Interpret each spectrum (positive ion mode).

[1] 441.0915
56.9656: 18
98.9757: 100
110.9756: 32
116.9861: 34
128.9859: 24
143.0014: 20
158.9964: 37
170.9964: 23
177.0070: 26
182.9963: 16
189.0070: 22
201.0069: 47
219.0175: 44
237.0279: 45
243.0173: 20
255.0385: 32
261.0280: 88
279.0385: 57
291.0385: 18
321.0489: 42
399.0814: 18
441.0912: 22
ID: Likely metal adduct ion. Collision energy 27.5.

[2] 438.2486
91.0549: 4
107.0496: 6 C7H7O+
108.0571: 4
136.0519: 6
137.0596: 3
148.0517: 7
151.0753: 100 C9H11O2+
161.0599: 3
163.0752: 5 C10H11O2+
165.0909: 4
166.0625: 9
176.0831: 3
177.0912: 9 C11H13O2+
181.0858: 56 C10H13O3+
189.0911: 3
191.1062: 4 C12H15O2+
203.1064: 4 C13H15O2+
217.1222: 3
354.1820: 3
370.1771: 11 C22H26O5+•
385.2004: 20 C23H29O5+ (loss of 2 H2O + NH3)
403.2115: 5 C23H31O6+ (loss of H2O + NH3)
ID: [M+NH4]+ of C23H32O7; best candidate, uncertain: COc1ccc(CC(CO)C(CO)Cc2cc(OC)c(OC)c(OC)c2)cc1OC. Collision energy 27.5.
Candidates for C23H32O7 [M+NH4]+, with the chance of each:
- 66% COc1ccc(CC(CO)C(CO)Cc2cc(OC)c(OC)c(OC)c2)cc1OC
- 34% something else

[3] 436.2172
55.0550: 42 C4H7+
82.0658: 18
83.0861: 30 C6H11+
85.0290: 42 C4H5O2+
87.0082: 19 C3H3O3+
97.0288: 17 C5H5O2+
100.1124: 100
101.1157: 22
105.0186: 29 C3H5O4+
109.1014: 16 C8H13+
111.0443: 17 C6H7O2+
127.0390: 31 C6H7O3+
135.1167: 17 C10H15+
153.1273: 23 C10H17O+
182.1539: 46 C11H20NO+
183.1571: 21
209.1647: 40
210.1489: 44 C12H20NO2+
210.1682: 22
211.1521: 28
226.1911: 23
337.2308: 21
ID: Best ion formula, uncertain: C19H34NO10+. Collision energy 27.5.

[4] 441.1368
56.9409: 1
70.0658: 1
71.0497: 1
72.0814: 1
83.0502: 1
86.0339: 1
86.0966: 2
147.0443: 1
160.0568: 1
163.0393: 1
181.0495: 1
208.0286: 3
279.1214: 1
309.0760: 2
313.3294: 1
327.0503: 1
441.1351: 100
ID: Low-mass fragments fit 86.0966 C5H12N+, 72.0814 C4H10N+, 71.0497 C4H7O+. Collision energy 27.5.

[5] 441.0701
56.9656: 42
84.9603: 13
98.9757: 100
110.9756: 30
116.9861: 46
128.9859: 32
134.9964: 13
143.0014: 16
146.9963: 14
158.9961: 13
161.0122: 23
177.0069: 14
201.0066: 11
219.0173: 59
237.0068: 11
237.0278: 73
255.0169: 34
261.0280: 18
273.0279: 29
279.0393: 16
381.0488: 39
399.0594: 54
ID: Probably not a sample metabolite as such: calcium adduct ion, CaC17H21O11+. Collision energy 27.5.

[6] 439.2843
69.0343: 28 C4H5O+
81.0705: 5 C6H9+
105.0702: 17 C8H9+
107.0858: 11 C8H11+
119.0856: 14 C9H11+
133.0648: 17 C9H9O+
133.1012: 7 C10H13+
135.0803: 10 C9H11O+
145.1011: 9 C11H13+
147.1168: 22 C11H15+
159.1169: 7 C12H15+
161.1324: 20 C12H17+
171.1167: 8 C13H15+
175.1116: 6 C12H15O+
189.1273: 17 C13H17O+
217.1222: 27 C14H17O2+
277.1949: 8 C21H25+
295.2052: 13 C21H27O+
361.2518: 7
379.2628: 29 C26H35O2+ (loss of C2H4O2)
421.2734: 7 C28H37O3+ (loss of H2O)
439.2841: 100 precursor
ID: C28H39O4+; most likely C28H38O4 as [M+H]+. No structure assigned. Collision energy 27.5.

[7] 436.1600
75.0447: 100 C3H7O2+
105.0339: 5 C7H5O+
151.0391: 3
162.0550: 4 C9H8NO2+
182.0814: 5 C9H12NO3+
192.0656: 4 C10H10NO3+
222.0761: 13 C11H12NO4+
236.0906: 2
250.0709: 7 C12H12NO5+
264.0878: 3
296.1125: 6 C14H18NO6+
298.0714: 2
314.0637: 2
329.0897: 3
340.0790: 3
344.1118: 10
345.0829: 2
360.1069: 4
372.1072: 16 C19H18NO7+ (loss of C2H8O2)
386.1217: 3
404.1342: 7 C20H22NO8+ (loss of CH4O)
436.1596: 68 precursor
ID: Best ion formula, uncertain: C21H26NO9+. Collision energy 27.5.

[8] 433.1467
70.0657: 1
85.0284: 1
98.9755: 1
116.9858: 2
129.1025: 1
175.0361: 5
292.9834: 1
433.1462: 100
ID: Low-mass fragments fit 129.1025 C6H13N2O+, 85.0284 C4H5O2+, 70.0657 C4H8N+. Collision energy 27.5.

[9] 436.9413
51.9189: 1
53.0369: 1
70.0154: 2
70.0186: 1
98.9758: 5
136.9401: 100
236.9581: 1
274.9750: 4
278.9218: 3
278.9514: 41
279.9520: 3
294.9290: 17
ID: Likely inorganic or metal-containing ion. Collision energy 27.5.

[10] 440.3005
67.0549: 18 C5H7+
79.0550: 19 C6H7+
81.0705: 51 C6H9+
83.0493: 18 C5H7O+
91.0546: 42 C7H7+
93.0703: 36 C7H9+
95.0860: 51 C7H11+
105.0700: 76 C8H9+
107.0859: 45 C8H11+
117.0700: 19 C9H9+
119.0856: 70 C9H11+
121.1014: 26 C9H13+
131.0858: 37 C10H11+
133.1012: 42 C10H13+
147.1167: 30 C11H15+
149.1317: 25 C11H17+
159.1165: 100 C12H15+
161.1324: 52 C12H17+
177.1272: 83 C12H17O+
189.1632: 21 C14H21+
199.1486: 24 C15H19+
217.1576: 23
ID: C24H42NO6+; most likely C24H38O6 as [M+NH4]+. No structure assigned. Collision energy 27.5.

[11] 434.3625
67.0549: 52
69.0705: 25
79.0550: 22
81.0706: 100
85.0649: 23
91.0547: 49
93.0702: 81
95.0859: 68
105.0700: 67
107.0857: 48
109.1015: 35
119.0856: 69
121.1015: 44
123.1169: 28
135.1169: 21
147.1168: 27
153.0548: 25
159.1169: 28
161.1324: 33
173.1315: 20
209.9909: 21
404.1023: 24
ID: Low-mass fragments fit 161.1324 C12H17+, 159.1169 C12H15+, 153.0548 C8H9O3+, 147.1168 C11H15+, 135.1169 C10H15+, 123.1169 C9H15+, 121.1015 C9H13+, 119.0856 C9H11+, 109.1015 C8H13+, 107.0857 C8H11+, 105.0700 C8H9+, 95.0859 C7H11+, 93.0702 C7H9+, 91.0547 C7H7+, 85.0649 C5H9O+. Collision energy 27.5.

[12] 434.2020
57.0343: 11 C3H5O+
69.0342: 10 C4H5O+
81.0341: 13 C5H5O+
85.0291: 16 C4H5O2+
91.0548: 8 C7H7+
97.0288: 7 C5H5O2+
103.0546: 34 C8H7+
109.0287: 8 C6H5O2+
110.0368: 7
119.0494: 8 C8H7O+
121.0286: 28 C7H5O2+
123.0442: 16 C7H7O2+
127.0390: 18 C6H7O3+
131.0492: 100 C9H7O+
137.0597: 20 C8H9O2+
138.0677: 15 C8H10O2+•
148.0520: 13 C9H8O2+•
163.0753: 71 C10H11O2+
166.0622: 21 C9H10O3+•
181.0859: 32 C10H13O3+
237.1124: 13 C13H17O4+
255.1224: 49 C13H19O5+
ID: [M+NH4]+ of C19H28O10; a weak lead is COc1cc(C=CCO)ccc1OC(CO)COC1OC(CO)C(O)C(O)C1O or something close to it. Collision energy 27.5.
Candidates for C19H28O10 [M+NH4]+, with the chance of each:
- 28% COc1cc(C=CCO)ccc1OC(CO)COC1OC(CO)C(O)C(O)C1O
- 13% COc1cc(C=CCOC(CO)COC2OC(CO)C(O)C(O)C2O)ccc1O
- 59% something else

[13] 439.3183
57.0706: 2 C4H9+
69.0707: 2 C5H9+
71.0862: 2 C5H11+
81.0704: 2 C6H9+
89.0603: 8
90.0638: 1
93.0702: 2 C7H9+
95.0859: 2 C7H11+
105.0701: 1 C8H9+
107.0855: 2 C8H11+
109.1014: 2 C8H13+
119.0858: 1 C9H11+
121.1012: 1 C9H13+
133.0857: 4
133.1010: 1 C10H13+
134.0894: 2
159.1165: 1 C12H15+
203.1801: 1 C15H23+
239.1490: 3
240.1524: 2
409.3057: 4
439.3178: 100 precursor
ID: Best ion formula, uncertain: C27H44NaO3+. Collision energy 27.5.
Candidates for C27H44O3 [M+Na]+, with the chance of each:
- 24% Secalciferol, C=C1CCC(O)CC1=CC=C1CCCC2(C)C1CCC2C(C)CCC(O)C(C)(C)O
- 24% Calcitriol, C=C1C(=CC=C2CCCC3(C)C2CCC3C(C)CCCC(C)(C)O)CC(O)CC1O
- 18% Paricalcitol, CC(C=CC(C)C(C)(C)O)C1CCC2C(=CC=C3CC(O)CC(O)C3)CCCC21C
- 34% something else

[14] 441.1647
84.0450: 87 C4H6NO+
85.0290: 7 C4H5O2+
130.0500: 100 C5H8NO3+
137.0597: 25 C8H9O2+
147.0763: 79 C5H11N2O3+
169.0646: 42 C12H9O+
171.0807: 7 C12H11O+
178.0774: 13 C14H10+•
193.1015: 12 C15H13+
193.1227: 14 C12H17O2+
221.0961: 13 C16H13O+
225.0908: 9 C15H13O2+
239.1065: 18 C16H15O2+
249.0905: 16 C17H13O2+
253.0865: 13 C16H13O3+
267.1016: 83 C17H15O3+
277.0852: 13
295.0966: 36 C18H15O4+
312.1234: 7 C18H18NO4+
388.1175: 6 C23H18NO5+ (loss of 2 H2O + NH3)
424.1361: 8
441.1661: 17 precursor
ID: C23H25N2O7+; most likely C23H24N2O7 as [M+H]+. No structure assigned. Likely class: Carboxylic acids and derivatives. Collision energy 27.5.

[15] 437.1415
69.0343: 1 C4H5O+
81.0706: 1 C6H9+
85.0292: 1 C4H5O2+
105.0190: 1 C3H5O4+
105.0704: 1 C8H9+
127.0390: 1 C6H7O3+
163.0391: 1 C9H7O3+
177.0552: 1 C10H9O3+
181.0500: 1 C9H9O4+
437.1424: 100 precursor
ID: Best ion formula, uncertain: C19H26NaO10+. Collision energy 27.5.
Candidates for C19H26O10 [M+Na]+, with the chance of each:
- 20% Cc1cc(OC2OC(COC(=O)CC(=O)O)C(O)C(O)C2O)c(C(C)C)cc1O
- 80% something else

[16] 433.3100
55.0550: 30 C4H7+
59.0500: 56 C3H7O+
67.0548: 19 C5H7+
85.0653: 100 C5H9O+
91.0546: 56 C7H7+
93.0705: 40 C7H9+
95.0859: 22 C7H11+
105.0702: 32 C8H9+
107.0858: 20 C8H11+
109.1014: 18 C8H13+
117.0702: 19 C9H9+
119.0857: 65 C9H11+
121.1012: 22 C9H13+
125.0962: 20 C8H13O+
131.0857: 28 C10H11+
133.1008: 19 C10H13+
137.0962: 19 C9H13O+
143.0853: 25 C11H11+
145.1014: 23 C11H13+
151.1118: 26 C10H15O+
157.1012: 22 C12H13+
403.1002: 29
ID: Best ion formula, uncertain: C30H41O2+. Likely class: Prenol lipids. Collision energy 27.5.
Candidates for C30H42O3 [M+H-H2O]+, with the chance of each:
- 6% CC(C=CC=C(C)C=CC1=C(C)CC(O)CC1(C)C)=CC=CC=C(C)C=CC(=O)C(C)(C)O
- 5% CC(C=CC=C(C)C=CC12OC1(C)CC(O)CC2(C)C)=CC=CC=C(C)C=CC=C(C)CO (in silico)
- 89% something else

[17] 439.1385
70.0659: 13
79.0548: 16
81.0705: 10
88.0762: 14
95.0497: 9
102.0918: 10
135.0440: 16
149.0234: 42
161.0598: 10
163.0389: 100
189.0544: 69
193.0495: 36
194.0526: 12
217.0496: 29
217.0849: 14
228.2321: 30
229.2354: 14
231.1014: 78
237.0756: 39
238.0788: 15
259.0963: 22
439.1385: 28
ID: Low-mass fragments fit 102.0918 C5H12NO+, 95.0497 C6H7O+, 88.0762 C4H10NO+, 81.0705 C6H9+, 79.0548 C6H7+. Collision energy 27.5.

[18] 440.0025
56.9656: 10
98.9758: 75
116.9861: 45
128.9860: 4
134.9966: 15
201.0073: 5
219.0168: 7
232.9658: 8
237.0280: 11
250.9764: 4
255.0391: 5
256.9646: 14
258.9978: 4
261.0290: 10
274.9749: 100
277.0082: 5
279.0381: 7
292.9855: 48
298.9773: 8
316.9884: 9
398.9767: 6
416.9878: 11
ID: Likely inorganic or metal-containing ion. Collision energy 27.5.

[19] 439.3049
55.0550: 12 C4H7+
67.0548: 8 C5H7+
69.0707: 13 C5H9+
79.0548: 7 C6H7+
81.0706: 18 C6H9+
83.0498: 10 C5H7O+
91.0546: 12 C7H7+
93.0702: 16 C7H9+
95.0860: 29 C7H11+
101.0599: 12 C5H9O2+
105.0702: 32 C8H9+
107.0858: 23 C8H11+
109.1014: 23 C8H13+
119.0857: 29 C9H11+
121.1011: 13 C9H13+
123.1167: 9 C9H15+
133.1010: 22 C10H13+
147.1167: 69 C11H15+
161.1322: 14 C12H17+
203.1792: 100 C15H23+
221.1902: 9 C15H25O+
321.2424: 11 C20H33O3+
ID: C25H43O6+; most likely C25H42O6 as [M+H]+. No structure assigned. Likely class: Prenol lipids. Collision energy 27.5.

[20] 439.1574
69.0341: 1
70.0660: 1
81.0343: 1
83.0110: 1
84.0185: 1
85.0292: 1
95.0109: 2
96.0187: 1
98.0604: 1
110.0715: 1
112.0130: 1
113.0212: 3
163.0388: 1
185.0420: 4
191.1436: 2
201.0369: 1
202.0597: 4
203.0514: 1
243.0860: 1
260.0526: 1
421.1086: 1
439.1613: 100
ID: Low-mass fragments fit 110.0715 C5H8N3+, 98.0604 C5H8NO+, 69.0341 C4H5O+. Collision energy 27.5.

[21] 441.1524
79.0549: 13 C6H7+
81.0706: 32 C6H9+
93.0702: 25 C7H9+
95.0860: 29 C7H11+
98.9756: 27
105.0704: 18 C8H9+
107.0857: 12 C8H11+
116.9856: 12
119.0856: 15 C9H11+
121.1010: 12 C9H13+
159.1166: 17 C12H15+
173.0121: 21
177.0084: 12
190.0493: 11
244.9963: 12
279.1571: 23
305.0266: 93 C12H10NaO8+
308.0211: 13
397.1827: 18
435.9834: 12
441.1526: 100 precursor
ID: Best ion formula, uncertain: C22H26NaO8+. Collision energy 27.5.

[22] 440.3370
55.0551: 13 C4H7+
57.0706: 10 C4H9+
67.0550: 17 C5H7+
69.0706: 15 C5H9+
79.0548: 13 C6H7+
81.0705: 33 C6H9+
83.0498: 9 C5H7O+
91.0547: 19 C7H7+
93.0704: 21 C7H9+
95.0859: 53 C7H11+
105.0702: 61 C8H9+
107.0859: 35 C8H11+
109.1013: 31 C8H13+
119.0857: 53 C9H11+
121.1014: 19 C9H13+
123.1173: 12 C9H15+
133.1012: 33 C10H13+
135.1171: 12 C10H15+
145.1012: 10 C11H13+
147.1167: 100 C11H15+
161.1327: 24 C12H17+
203.1792: 85 C15H23+
ID: C25H46NO5+; most likely C25H42O5 as [M+NH4]+. No structure assigned. Collision energy 27.5.
